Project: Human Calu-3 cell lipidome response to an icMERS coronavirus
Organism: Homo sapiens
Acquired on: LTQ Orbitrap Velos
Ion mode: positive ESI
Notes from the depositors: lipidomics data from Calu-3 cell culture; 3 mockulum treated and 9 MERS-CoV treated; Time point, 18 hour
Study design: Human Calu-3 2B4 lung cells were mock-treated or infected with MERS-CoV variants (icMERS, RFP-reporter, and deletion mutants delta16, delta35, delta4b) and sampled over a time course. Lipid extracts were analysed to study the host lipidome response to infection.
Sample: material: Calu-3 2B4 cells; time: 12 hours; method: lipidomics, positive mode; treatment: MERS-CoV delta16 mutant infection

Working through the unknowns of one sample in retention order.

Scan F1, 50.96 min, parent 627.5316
[627.5342, 45%] <C41H71O4+ precursor>
[395.3146, 9%] <C24H43O4+>
[341.3047, 100%] <C21H41O3+>
[269.2264, 6%] <C20H29+>
[267.2685, 6%] <C18H35O+>
[203.1793, 20%] <C15H23+>
[147.1167, 8%] <C11H15+>
[145.1012, 6%] <C11H13+>
[133.1011, 16%] <C10H13+>
[131.0855, 9%] <C10H11+>
[123.1167, 10%] <C9H15+>
[121.1011, 10%] <C9H13+>
[119.0854, 22%] <C9H11+>
[117.0697, 6%] <C9H9+>
[111.1166, 6%] <C8H15+>
[109.1010, 18%] <C8H13+>
[107.0853, 9%] <C8H11+>
[105.0696, 15%] <C8H9+>
[97.1009, 10%] <C7H13+>
[95.0853, 30%] <C7H11+>
[93.0696, 12%] <C7H9+>
[91.0539, 17%] <C7H7+>
Which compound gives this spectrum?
Ion formula probably C41H71O4+.

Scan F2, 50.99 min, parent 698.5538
[536.5455, 34%]
[520.5703, 14%]
[518.5670, 100%] <C36H72N+>
[506.5681, 6%]
[264.2678, 7%] <C18H34N+>
What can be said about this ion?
Ion formula probably C40H76NO8+.

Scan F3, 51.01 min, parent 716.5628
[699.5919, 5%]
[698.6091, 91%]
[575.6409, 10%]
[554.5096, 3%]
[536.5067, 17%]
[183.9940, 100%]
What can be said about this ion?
Ion formula probably C40H78NO9+. This scan alone may not settle the call. Much of the strong signal is not assigned to this ion.

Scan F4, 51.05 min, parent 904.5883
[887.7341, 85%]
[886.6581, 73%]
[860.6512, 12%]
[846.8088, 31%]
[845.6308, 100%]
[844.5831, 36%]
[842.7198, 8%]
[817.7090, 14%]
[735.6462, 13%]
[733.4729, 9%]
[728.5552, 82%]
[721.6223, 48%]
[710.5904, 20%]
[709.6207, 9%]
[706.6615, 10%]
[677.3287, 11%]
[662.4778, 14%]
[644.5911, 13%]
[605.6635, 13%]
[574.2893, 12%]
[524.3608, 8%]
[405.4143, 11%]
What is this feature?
Ion formula probably C47H87NO13P+.

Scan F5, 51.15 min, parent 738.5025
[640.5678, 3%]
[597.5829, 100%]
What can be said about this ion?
Composition C41H73NO8P+; not identified further. This scan alone may not settle the call. Much of the strong signal is not assigned to this ion.

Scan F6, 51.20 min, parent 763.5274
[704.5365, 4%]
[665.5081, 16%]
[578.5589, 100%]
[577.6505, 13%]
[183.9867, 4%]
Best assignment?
Ion formula probably C44H76O8P+. This ion alone may not settle the call.

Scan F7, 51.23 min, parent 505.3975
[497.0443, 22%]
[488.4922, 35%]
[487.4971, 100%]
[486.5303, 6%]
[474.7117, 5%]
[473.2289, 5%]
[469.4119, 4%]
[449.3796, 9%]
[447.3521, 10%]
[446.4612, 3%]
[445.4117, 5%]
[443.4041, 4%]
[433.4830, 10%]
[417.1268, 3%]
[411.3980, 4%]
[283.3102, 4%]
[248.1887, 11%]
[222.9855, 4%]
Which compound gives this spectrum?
Composition C30H53N2O4+; not identified further. This scan alone may not settle the call.

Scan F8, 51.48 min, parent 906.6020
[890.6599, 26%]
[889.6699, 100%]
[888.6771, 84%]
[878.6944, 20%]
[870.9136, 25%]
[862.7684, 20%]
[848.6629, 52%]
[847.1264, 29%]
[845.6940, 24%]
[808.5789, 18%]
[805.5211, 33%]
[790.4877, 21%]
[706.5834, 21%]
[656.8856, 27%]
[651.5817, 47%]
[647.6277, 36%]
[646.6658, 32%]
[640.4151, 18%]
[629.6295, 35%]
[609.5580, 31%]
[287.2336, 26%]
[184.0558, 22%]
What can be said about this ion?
Ion formula probably C47H89NO13P+.

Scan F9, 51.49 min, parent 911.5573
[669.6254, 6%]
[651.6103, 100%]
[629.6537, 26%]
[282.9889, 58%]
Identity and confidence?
Composition C47H85NaO13P+; not identified further. This scan alone may not settle the call.

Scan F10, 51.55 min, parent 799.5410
[461.2634, 70%] <C21H43NaO7P+>
[459.2478, 78%] <C21H41NaO7P+>
[363.2868, 7%] <C21H40NaO3+>
[361.2714, 13%] <C21H38NaO3+>
[341.3046, 100%] <C21H41O3+>
[339.2894, 96%] <C21H39O3+>
[195.0029, 13%] <C3H9NaO6P+>
[184.0732, 7%]
[120.9661, 52%]
Best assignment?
Ion formula probably C42H81NaO10P+.

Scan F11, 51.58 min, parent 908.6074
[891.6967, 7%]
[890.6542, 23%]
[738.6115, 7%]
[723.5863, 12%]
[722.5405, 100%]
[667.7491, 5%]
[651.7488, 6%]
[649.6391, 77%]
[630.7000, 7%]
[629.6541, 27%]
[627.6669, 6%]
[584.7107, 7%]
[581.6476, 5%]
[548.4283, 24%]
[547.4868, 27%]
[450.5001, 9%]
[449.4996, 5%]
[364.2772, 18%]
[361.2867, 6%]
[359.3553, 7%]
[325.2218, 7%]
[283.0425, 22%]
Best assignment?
Ion formula probably C47H89NO13P+. The selected precursor is its M+2 isotope peak.

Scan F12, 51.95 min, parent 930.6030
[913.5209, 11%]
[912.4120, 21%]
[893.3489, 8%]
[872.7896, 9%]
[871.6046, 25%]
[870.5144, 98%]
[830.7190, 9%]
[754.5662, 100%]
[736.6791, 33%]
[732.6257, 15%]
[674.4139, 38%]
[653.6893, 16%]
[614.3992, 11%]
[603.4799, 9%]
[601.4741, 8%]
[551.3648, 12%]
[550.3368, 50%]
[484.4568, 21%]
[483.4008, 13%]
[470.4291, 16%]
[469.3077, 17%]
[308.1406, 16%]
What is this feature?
Ion formula probably C49H89NO13P+.

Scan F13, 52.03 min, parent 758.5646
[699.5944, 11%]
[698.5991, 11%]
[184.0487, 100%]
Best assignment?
Composition C42H81NO8P+; not identified further. This scan alone may not settle the call.

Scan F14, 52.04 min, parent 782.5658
[723.5554, 21%] <C42H78NO6P+•>
[722.5764, 25%]
[599.6369, 3%]
[598.5564, 4%] <C40H72NO2+>
[183.9929, 100%] <C7H5O4P+•>
What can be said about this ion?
Probably PC 36:4, C44H80NO8P, as [M+H]+. This scan alone may not settle the call.

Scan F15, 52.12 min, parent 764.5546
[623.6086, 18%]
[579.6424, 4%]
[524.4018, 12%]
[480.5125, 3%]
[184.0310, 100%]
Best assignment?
Tentatively the lipid PC 36:4 (C44H80NO8P, [M+H-H2O]+).
